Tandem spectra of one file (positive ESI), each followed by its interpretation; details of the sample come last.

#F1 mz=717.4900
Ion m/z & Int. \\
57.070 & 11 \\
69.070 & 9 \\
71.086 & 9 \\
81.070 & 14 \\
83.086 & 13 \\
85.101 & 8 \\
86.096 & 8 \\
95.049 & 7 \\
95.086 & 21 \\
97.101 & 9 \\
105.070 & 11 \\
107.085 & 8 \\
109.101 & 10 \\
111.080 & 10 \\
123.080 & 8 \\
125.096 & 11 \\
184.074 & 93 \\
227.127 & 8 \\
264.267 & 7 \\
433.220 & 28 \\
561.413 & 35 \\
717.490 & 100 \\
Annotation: By mass alone: 109.101 C8H13+, 107.085 C8H11+, 105.070 C8H9+, 97.101 C7H13+, 95.086 C7H11+, 86.096 C5H12N+, 85.101 C6H13+, 83.086 C6H11+, 81.070 C6H9+, 71.086 C5H11+, 69.070 C5H9+, 57.070 C4H9+. Formula: undetermined. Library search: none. RT 378 s.

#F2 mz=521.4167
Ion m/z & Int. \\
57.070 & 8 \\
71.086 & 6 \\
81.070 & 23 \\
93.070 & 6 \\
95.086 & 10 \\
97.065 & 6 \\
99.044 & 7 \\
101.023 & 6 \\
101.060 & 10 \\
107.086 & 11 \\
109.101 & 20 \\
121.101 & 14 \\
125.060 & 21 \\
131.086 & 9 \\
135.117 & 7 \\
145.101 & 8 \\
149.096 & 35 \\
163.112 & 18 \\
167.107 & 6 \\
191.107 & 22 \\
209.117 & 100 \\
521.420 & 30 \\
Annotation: By mass alone: 145.101 C11H13+, 135.117 C10H15+, 131.086 C10H11+, 109.101 C8H13+, 107.086 C8H11+, 101.060 C5H9O2+, 101.023 C4H5O3+, 95.086 C7H11+, 93.070 C7H9+, 81.070 C6H9+, 71.086 C5H11+, 57.070 C4H9+. Ranked ion formulas (unconfirmed): C27H57N2O7+ (score 0.21, explains 100%). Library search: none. RT 386 s.

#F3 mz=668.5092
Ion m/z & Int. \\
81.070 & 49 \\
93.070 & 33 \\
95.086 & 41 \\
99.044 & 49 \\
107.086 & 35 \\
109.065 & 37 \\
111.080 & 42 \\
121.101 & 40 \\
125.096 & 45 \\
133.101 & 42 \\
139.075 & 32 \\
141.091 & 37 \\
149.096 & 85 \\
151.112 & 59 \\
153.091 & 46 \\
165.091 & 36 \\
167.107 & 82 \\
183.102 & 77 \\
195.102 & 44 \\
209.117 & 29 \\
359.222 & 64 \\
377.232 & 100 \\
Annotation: Likely formula C38H66O8 ([M+NH4]+, ion C38H70NO8+). Estimated probability 0.77. RT 374 s.
Annotated peaks: 81.070 C6H9+ | 93.070 C7H9+ | 95.086 C7H11+ | 99.044 C5H7O2+ | 107.086 C8H11+ | 109.065 C7H9O+ | 111.080 C7H11O+ | 139.075 C8H11O2+ | 141.091 C8H13O2+ | 149.096 C10H13O+ | 151.112 C10H15O+ | 153.091 C9H13O2+ | 165.091 C10H13O2+ | 167.107 C10H15O2+ | 183.102 C10H15O3+ | 195.102 C11H15O3+ | 209.117 C12H17O3+ | 359.222 C22H31O4+

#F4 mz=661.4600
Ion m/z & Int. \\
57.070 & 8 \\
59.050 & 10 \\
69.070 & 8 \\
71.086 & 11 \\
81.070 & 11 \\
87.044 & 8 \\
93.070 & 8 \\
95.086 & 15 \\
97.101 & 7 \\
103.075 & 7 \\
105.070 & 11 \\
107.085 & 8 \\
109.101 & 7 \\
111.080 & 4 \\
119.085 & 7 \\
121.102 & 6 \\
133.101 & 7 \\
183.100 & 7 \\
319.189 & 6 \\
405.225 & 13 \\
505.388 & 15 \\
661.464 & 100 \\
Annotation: By mass alone: 119.085 C9H11+, 109.101 C8H13+, 107.085 C8H11+, 105.070 C8H9+, 97.101 C7H13+, 95.086 C7H11+, 93.070 C7H9+, 87.044 C4H7O2+, 81.070 C6H9+, 71.086 C5H11+, 69.070 C5H9+, 59.050 C3H7O+, 57.070 C4H9+. Ranked ion formulas (unconfirmed): C39H66O6P+ (score 0.37, explains 96%). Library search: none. RT 385 s.

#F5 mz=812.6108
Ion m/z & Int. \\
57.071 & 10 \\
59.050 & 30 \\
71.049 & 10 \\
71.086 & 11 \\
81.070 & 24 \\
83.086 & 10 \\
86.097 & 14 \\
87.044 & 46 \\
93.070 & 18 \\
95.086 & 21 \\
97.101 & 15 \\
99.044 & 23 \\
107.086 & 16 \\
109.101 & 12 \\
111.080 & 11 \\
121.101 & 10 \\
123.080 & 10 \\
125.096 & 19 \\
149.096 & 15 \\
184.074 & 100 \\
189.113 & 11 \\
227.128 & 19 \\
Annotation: Tentative composition C46H85NO8P+. What was isolated is the M+2 isotope of that ion. Estimated probability 0.54. RT 394 s.

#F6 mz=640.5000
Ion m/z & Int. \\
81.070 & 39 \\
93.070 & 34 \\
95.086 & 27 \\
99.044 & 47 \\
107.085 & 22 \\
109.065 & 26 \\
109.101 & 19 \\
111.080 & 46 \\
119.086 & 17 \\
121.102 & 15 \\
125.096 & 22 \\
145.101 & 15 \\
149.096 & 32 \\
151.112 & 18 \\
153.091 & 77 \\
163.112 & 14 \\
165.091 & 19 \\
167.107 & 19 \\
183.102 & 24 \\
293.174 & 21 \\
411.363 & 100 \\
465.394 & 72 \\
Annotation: By mass alone: 163.112 C11H15O+, 149.096 C10H13O+, 145.101 C11H13+, 119.086 C9H11+, 109.101 C8H13+, 107.085 C8H11+, 95.086 C7H11+, 93.070 C7H9+, 81.070 C6H9+. Formula: undetermined. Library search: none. RT 391 s.

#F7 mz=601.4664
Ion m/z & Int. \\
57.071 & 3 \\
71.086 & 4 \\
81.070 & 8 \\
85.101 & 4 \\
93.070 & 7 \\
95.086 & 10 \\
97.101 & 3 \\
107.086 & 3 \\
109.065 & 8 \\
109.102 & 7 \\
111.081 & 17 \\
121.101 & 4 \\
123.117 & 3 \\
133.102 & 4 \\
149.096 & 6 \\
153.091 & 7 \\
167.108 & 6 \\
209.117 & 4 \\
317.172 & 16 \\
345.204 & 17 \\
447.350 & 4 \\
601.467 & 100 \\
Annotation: By mass alone: 167.108 C10H15O2+, 149.096 C10H13O+, 123.117 C9H15+, 109.102 C8H13+, 109.065 C7H9O+, 107.086 C8H11+, 97.101 C7H13+, 95.086 C7H11+, 93.070 C7H9+, 85.101 C6H13+, 81.070 C6H9+, 71.086 C5H11+, 57.071 C4H9+. Formula: undetermined. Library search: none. RT 375 s.

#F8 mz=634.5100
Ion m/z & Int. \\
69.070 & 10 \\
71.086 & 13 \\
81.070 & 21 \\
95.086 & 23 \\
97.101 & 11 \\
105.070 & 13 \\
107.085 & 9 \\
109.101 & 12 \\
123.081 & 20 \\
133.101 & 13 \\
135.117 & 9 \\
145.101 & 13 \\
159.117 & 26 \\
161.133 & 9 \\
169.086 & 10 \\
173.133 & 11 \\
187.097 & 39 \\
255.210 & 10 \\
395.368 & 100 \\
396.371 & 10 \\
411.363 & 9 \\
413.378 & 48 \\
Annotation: By mass alone: 173.133 C13H17+, 161.133 C12H17+, 159.117 C12H15+, 145.101 C11H13+, 135.117 C10H15+, 109.101 C8H13+, 107.085 C8H11+, 105.070 C8H9+, 97.101 C7H13+, 95.086 C7H11+, 81.070 C6H9+, 71.086 C5H11+, 69.070 C5H9+. Formula: undetermined. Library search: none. RT 381 s.

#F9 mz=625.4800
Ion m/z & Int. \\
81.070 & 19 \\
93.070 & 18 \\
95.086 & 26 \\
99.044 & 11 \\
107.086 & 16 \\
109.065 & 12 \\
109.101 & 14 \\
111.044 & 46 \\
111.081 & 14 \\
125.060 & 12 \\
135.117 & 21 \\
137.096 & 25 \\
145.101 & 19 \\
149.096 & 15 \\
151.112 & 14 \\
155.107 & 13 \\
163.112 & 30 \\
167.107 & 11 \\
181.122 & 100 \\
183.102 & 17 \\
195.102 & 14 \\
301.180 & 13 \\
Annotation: Tentative composition C38H66NaO5+. This ion alone may not settle the call. Estimated probability 0.74. RT 396 s.
Annotated peaks: 81.070 C6H9+ | 93.070 C7H9+ | 95.086 C7H11+ | 99.044 C5H7O2+ | 107.086 C8H11+ | 109.065 C7H9O+ | 109.101 C8H13+ | 111.044 C6H7O2+ | 111.081 C7H11O+ | 125.060 C7H9O2+ | 135.117 C10H15+ | 137.096 C9H13O+ | 145.101 C11H13+ | 149.096 C10H13O+ | 151.112 C10H15O+ | 155.107 C9H15O2+ | 163.112 C11H15O+ | 167.107 C10H15O2+ | 181.122 C11H17O2+ | 183.102 C10H15O3+ | 195.102 C11H15O3+ | 301.180 C19H25O3+

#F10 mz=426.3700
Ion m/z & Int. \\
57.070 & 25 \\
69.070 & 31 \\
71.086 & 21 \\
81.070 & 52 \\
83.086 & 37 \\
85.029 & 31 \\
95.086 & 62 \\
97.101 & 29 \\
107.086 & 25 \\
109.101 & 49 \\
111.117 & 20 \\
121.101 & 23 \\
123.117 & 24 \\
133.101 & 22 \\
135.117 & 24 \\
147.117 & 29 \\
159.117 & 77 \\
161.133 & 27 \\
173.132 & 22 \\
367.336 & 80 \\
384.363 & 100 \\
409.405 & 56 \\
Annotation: By mass alone: 173.132 C13H17+, 161.133 C12H17+, 159.117 C12H15+, 147.117 C11H15+, 135.117 C10H15+, 123.117 C9H15+, 111.117 C8H15+, 109.101 C8H13+, 107.086 C8H11+, 97.101 C7H13+, 95.086 C7H11+, 85.029 C4H5O2+, 83.086 C6H11+, 81.070 C6H9+, 71.086 C5H11+, 69.070 C5H9+, 57.070 C4H9+. Formula: undetermined. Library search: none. RT 392 s.

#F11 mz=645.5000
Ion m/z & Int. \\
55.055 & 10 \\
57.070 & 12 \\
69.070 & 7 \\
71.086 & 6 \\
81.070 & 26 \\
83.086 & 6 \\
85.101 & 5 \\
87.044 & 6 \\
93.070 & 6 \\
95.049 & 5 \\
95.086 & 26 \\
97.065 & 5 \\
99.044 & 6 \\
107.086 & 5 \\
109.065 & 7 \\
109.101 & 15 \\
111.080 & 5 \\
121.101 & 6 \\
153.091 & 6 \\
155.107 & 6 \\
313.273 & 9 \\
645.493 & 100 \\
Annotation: By mass alone: 109.101 C8H13+, 107.086 C8H11+, 99.044 C5H7O2+, 95.086 C7H11+, 95.049 C6H7O+, 93.070 C7H9+, 87.044 C4H7O2+, 85.101 C6H13+, 83.086 C6H11+, 81.070 C6H9+, 71.086 C5H11+, 69.070 C5H9+, 57.070 C4H9+, 55.055 C4H7+. Ranked ion formulas (unconfirmed): C40H70O4P+ (score 0.15, explains 100%). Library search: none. RT 375 s.

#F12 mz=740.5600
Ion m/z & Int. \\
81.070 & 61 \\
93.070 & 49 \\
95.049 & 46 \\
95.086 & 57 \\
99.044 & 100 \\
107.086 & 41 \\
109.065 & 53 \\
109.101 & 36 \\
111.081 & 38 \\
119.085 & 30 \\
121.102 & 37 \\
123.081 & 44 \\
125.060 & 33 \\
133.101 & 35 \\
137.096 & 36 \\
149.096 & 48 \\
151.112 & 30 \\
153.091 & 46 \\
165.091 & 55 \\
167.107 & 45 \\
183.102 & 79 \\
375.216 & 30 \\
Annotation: Ranked ion formulas (unconfirmed): C42H79NO7P+ (score 0.76, explains 100%); C49H74NO4+ (score 0.16, explains 96%). If right, neutral C42H78NO7P, [M+H]+. Under C42H79NO7P+: assigned ions: 183.102 C10H15O3+, 167.107 C10H15O2+, 165.091 C10H13O2+, 153.091 C9H13O2+, 151.112 C10H15O+, 149.096 C10H13O+, 137.096 C9H13O+, 125.060 C7H9O2+, 119.085 C9H11+, 111.081 C7H11O+, 109.101 C8H13+, 109.065 C7H9O+, 107.086 C8H11+, 99.044 C5H7O2+, 95.086 C7H11+, 95.049 C6H7O+, 93.070 C7H9+, 81.070 C6H9+. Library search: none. RT 391 s.

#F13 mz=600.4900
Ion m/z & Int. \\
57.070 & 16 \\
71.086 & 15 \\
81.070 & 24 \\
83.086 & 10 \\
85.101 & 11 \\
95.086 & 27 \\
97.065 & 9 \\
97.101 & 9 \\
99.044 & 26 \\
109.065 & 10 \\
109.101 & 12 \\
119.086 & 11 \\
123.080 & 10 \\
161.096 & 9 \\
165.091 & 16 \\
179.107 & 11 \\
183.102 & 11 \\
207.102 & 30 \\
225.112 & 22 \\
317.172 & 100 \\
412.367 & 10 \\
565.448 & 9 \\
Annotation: By mass alone: 119.086 C9H11+, 109.101 C8H13+, 109.065 C7H9O+, 97.101 C7H13+, 95.086 C7H11+, 85.101 C6H13+, 83.086 C6H11+, 81.070 C6H9+, 71.086 C5H11+, 57.070 C4H9+. Formula: undetermined. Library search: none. RT 395 s.

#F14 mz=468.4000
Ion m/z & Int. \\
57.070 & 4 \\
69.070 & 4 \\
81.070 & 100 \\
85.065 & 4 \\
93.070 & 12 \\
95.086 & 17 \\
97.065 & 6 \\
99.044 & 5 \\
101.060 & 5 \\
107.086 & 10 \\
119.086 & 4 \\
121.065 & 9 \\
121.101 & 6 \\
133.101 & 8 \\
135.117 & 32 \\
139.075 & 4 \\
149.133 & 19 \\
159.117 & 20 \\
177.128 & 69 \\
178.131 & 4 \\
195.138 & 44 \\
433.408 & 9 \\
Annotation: By mass alone: 159.117 C12H15+, 149.133 C11H17+, 135.117 C10H15+, 107.086 C8H11+, 99.044 C5H7O2+, 95.086 C7H11+, 93.070 C7H9+, 81.070 C6H9+. Formula: undetermined. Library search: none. RT 375 s.

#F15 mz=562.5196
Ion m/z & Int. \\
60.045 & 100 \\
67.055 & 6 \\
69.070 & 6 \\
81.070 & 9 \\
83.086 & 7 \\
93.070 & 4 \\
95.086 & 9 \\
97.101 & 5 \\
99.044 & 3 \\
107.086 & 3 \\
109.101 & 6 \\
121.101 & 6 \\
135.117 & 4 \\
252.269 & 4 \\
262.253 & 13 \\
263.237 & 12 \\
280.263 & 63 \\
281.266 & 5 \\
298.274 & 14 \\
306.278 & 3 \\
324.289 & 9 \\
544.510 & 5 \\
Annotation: Tentatively the lipid Cer 36:2;O3 (C36H69NO4, [M+H-H2O]+). Estimated probability 0.54. RT 399 s.
Annotated peaks: 60.045 C2H6NO+ | 67.055 C5H7+ | 69.070 C5H9+ | 81.070 C6H9+ | 83.086 C6H11+ | 93.070 C7H9+ | 95.086 C7H11+ | 97.101 C7H13+ | 109.101 C8H13+ | 262.253 C18H32N+ | 263.237 C18H31O+ | 280.263 C18H34NO+ | 298.274 C18H36NO2+ | 324.289 C20H38NO2+ | 544.510 C36H66NO2+ (H2O lost)

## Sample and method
Species: Homo sapiens
Acquired on: Q Exactive
Run details: method: C18 positive ESI, Q Exactive; clinical group: healthy; extract: ethanol-water (9:1); material: vagina
Study: Amerindians UrbanizationGradient
